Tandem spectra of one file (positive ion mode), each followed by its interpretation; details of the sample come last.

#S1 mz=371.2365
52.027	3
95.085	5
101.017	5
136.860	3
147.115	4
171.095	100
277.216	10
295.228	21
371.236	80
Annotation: Tentative formulas, best first: C19H35N2O3S+ (60% of fragment height). Observed at 4.7 min.

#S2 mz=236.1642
84.960	22
95.086	7 "C7H11+"
103.915	6
121.065	100 "C8H9O+"
138.091	22 "C8H12NO+ loss of C6H10O"
230.957	15
236.164	9 "C14H22NO2+ precursor"
Annotation: [M+H]+ of C14H21NO2; best candidate, uncertain: N-hexanoyltyramine, CCCCCC(=O)NCCc1ccc(O)cc1. Observed at 4.0 min.
Candidates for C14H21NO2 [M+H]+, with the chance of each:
- 0.51 N-hexanoyltyramine, CCCCCC(=O)NCCc1ccc(O)cc1
- 0.08 N-[2-(4-hydroxyphenyl)ethyl]-4-methylpentanamide, CC(C)CCC(=O)NCCc1ccc(O)cc1
- 0.05 CCCCCC(=O)NCCc1cccc(O)c1 (in silico)
- 0.36 something else

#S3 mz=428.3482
64.944	4
72.081	8 "C4H10N+"
84.081	5 "C5H10N+"
142.123	23 "C8H16NO+"
216.208	6 "C11H26N3O+"
231.160	5
270.206	100 "C15H28NO3+"
314.208	5 "C15H28N3O4+"
410.337	5 "C23H44N3O3+ loss of H2O"
411.322	30 "C23H43N2O4+ loss of NH3"
412.326	8
428.348	92 "C23H46N3O4+ precursor"
Annotation: C23H46N3O4+; most likely C23H45N3O4 as [M+H]+. No structure assigned. A better scan would help confirm this. Observed at 3.9 min.
Candidates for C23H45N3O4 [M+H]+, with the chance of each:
- 0.16 CC(=O)NCCCCNCCCNC(=O)CCCCCCCCCCCCC(=O)O (in silico)
- 0.03 CC(=O)NCCCNCCCCNC(=O)CCCCCCCCCCCCC(=O)O (in silico)
- 0.81 something else

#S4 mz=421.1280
101.951	3
201.018	4
263.070	10 "C17H11O3+"
317.117	9 "C21H17O3+"
379.116	4
421.128	100 "C24H21O7+ precursor"
Annotation: Likely Glabratephrin, CC(=O)OC1C(C)(C)OC(=O)C12COc1ccc3c(=O)cc(-c4ccccc4)oc3c12 (C24H20O7, [M+H]+). Observed at 5.0 min.
Candidates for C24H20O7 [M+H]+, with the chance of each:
- 0.78 Glabratephrin, CC(=O)OC1C(C)(C)OC(=O)C12COc1ccc3c(=O)cc(-c4ccccc4)oc3c12
- 0.22 something else

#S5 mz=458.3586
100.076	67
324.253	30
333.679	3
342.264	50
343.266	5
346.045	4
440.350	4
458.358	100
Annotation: By mass alone: 100.076 C5H10NO+. Tentative formulas, best first: C24H48N3O5+ (72% of fragment height). Observed at 4.1 min.

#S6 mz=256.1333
84.960	6
121.065	100 "C8H9O+"
138.091	12 "C8H12NO+"
140.068	16
158.798	7
176.939	7
182.900	6
232.928	10
256.135	8 "C16H18NO2+ precursor"
Annotation: C16H18NO2+; most likely C16H17NO2 as [M+H]+. No structure assigned. Observed at 3.8 min.
Candidates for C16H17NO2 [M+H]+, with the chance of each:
- 0.09 N-[2-(4-hydroxyphenyl)ethyl]-2-phenylacetamide, O=C(Cc1ccccc1)NCCc1ccc(O)cc1
- 0.04 N-[(4-methoxyphenyl)methyl]-4-methylbenzamide, COc1ccc(CNC(=O)c2ccc(C)cc2)cc1
- 0.87 something else

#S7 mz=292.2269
93.880	5
105.033	4 "C7H5O+"
135.116	6 "C10H15+"
274.217	20 "C18H28NO+ loss of H2O"
276.817	5
292.227	100 "C18H30NO2+ precursor"
Annotation: C18H30NO2+; most likely C18H29NO2 as [M+H]+. No structure assigned. Observed at 4.0 min.
Candidates, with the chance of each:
- 0.06 CC12CCC3C(CCC4C(=O)NCCC43C)C1CCC2O as [M+H]+
- 0.04 CC12CCC3C(CCC45CC34CCC5=O)C1CCC2O as [M+NH4]+
- 0.04 CC12CCC3C(CCC4NC(=O)CCC43C)C1CCC2O as [M+H]+
- 0.86 something else

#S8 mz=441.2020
67.091	5
145.028	31 "C9H5O2+"
177.055	100 "C10H9O3+"
210.932	5
265.154	24 "C14H21N2O3+"
Annotation: [M+H]+ of C24H28N2O6; best candidate, uncertain: Diferuloyl putrescine, COc1cc(C=CC(=O)NCCCCNC(=O)C=Cc2ccc(O)c(OC)c2)ccc1O. Class: Cinnamic acids and derivatives. Observed at 3.7 min.
Candidates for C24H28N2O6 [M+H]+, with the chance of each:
- 0.57 Diferuloyl putrescine, COc1cc(C=CC(=O)NCCCCNC(=O)C=Cc2ccc(O)c(OC)c2)ccc1O
- 0.05 COc1cc(C=CC(=O)N(CCCCN)C(=O)C=Cc2ccc(O)c(OC)c2)ccc1O
- 0.38 something else

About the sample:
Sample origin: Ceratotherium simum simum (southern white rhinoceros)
Instrument: Q Exactive
Preparation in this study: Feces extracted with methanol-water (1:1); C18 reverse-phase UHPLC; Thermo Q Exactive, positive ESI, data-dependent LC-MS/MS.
Sex: female
Extract: methanol-water (1:1)
Health: healthy
Material: feces
Method: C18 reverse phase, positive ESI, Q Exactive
Data set: SD Zoo - Rhino fecal samples 2019
Keywords: Rhino, fecal
